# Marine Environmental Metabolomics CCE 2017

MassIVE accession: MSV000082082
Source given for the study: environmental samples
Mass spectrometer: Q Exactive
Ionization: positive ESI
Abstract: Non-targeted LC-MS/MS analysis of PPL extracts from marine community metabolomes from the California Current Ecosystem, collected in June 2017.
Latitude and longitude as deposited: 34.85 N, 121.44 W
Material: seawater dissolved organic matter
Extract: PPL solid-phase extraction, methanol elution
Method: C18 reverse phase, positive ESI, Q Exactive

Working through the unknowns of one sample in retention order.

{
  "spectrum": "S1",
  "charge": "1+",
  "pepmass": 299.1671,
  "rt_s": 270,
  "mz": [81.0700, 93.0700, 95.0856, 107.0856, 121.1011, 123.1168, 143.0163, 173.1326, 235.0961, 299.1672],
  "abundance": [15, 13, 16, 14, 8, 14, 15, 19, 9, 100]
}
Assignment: Fragments with one fitting formula: 123.1168 C9H15+, 121.1011 C9H13+, 107.0856 C8H11+, 95.0856 C7H11+, 93.0700 C7H9+, 81.0700 C6H9+.

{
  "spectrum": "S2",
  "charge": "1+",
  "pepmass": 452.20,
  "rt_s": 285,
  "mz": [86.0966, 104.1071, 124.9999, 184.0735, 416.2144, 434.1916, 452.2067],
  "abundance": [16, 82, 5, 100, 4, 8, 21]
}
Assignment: Fragments with one fitting formula: 104.1071 C5H14NO+, 86.0966 C5H12N+. Commonly read as 104.1071 (choline), though other structures fit.

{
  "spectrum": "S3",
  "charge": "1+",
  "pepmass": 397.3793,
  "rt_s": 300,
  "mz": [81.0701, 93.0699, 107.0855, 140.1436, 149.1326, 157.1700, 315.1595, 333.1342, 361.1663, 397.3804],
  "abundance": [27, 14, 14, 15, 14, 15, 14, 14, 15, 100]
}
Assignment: Fragments with one fitting formula: 157.1700 C9H21N2+, 149.1326 C11H17+, 140.1436 C9H18N+, 107.0855 C8H11+, 93.0699 C7H9+, 81.0701 C6H9+.

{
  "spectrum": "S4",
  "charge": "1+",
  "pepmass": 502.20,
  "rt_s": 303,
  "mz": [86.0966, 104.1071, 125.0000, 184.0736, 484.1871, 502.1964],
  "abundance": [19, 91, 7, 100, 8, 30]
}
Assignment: Fragments with one fitting formula: 104.1071 C5H14NO+, 86.0966 C5H12N+. Commonly read as 104.1071 (choline), though other structures fit.

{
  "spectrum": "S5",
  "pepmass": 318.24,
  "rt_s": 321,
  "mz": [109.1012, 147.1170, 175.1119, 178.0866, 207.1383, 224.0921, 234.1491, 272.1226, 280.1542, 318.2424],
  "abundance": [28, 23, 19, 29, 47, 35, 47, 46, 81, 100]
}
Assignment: Fragments with one fitting formula: 109.1012 C8H13+.

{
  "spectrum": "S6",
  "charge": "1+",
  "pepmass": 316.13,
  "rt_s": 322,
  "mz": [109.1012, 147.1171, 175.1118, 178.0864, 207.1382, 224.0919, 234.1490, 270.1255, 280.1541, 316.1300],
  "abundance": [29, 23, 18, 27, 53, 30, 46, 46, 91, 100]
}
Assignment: Fragments with one fitting formula: 147.1171 C11H15+, 109.1012 C8H13+.

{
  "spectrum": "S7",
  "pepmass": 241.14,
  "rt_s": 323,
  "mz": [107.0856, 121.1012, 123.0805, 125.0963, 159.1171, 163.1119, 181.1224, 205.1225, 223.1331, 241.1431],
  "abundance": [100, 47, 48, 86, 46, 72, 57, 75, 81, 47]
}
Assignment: No annotation.

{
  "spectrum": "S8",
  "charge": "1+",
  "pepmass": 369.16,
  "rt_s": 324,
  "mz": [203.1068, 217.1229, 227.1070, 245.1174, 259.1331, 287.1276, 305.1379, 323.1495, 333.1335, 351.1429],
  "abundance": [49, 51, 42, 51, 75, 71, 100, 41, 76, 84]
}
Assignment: Likely calcium adduct ion: CaC12H31N3O5S+. (p = 0.55)

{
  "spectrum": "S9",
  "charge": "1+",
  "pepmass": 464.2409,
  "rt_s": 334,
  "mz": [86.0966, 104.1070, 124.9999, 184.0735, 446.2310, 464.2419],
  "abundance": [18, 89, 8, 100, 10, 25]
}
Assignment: Fragments with one fitting formula: 104.1070 C5H14NO+, 86.0966 C5H12N+. Commonly read as 104.1070 (choline), though other structures fit.

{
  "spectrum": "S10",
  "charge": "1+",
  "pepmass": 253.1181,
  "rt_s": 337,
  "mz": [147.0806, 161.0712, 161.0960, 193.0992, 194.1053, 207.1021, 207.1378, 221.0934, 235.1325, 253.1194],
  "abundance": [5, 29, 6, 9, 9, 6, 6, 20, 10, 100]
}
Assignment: No confident match or formula.

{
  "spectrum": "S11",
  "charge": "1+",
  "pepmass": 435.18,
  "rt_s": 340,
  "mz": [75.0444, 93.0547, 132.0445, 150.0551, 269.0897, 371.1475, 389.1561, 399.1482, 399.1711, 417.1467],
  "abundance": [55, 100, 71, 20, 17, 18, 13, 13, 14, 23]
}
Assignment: Fragments with one fitting formula: 93.0547 C3H9O3+, 75.0444 C3H7O2+.

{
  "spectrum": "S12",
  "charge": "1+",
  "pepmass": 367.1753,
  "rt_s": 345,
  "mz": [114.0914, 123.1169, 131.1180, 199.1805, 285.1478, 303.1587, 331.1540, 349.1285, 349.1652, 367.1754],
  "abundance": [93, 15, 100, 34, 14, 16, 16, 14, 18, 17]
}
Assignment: Fragments with one fitting formula: 131.1180 C6H15N2O+, 123.1169 C9H15+, 114.0914 C6H12NO+.

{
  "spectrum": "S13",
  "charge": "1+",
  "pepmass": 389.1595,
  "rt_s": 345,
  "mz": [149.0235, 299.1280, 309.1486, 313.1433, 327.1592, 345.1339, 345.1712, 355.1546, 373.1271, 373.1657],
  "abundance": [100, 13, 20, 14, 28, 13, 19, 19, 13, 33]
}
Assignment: Unassigned.

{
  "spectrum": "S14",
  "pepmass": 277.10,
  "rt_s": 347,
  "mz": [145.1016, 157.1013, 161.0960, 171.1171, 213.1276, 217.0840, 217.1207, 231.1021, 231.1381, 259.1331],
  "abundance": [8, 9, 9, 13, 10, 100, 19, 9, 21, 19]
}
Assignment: Fragments with one fitting formula: 171.1171 C13H15+, 157.1013 C12H13+.

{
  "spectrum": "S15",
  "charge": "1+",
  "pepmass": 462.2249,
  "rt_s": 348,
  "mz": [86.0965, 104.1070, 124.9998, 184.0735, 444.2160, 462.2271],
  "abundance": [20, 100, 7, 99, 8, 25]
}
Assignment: Fragments with one fitting formula: 104.1070 C5H14NO+, 86.0965 C5H12N+. Commonly read as 104.1070 (choline), though other structures fit.
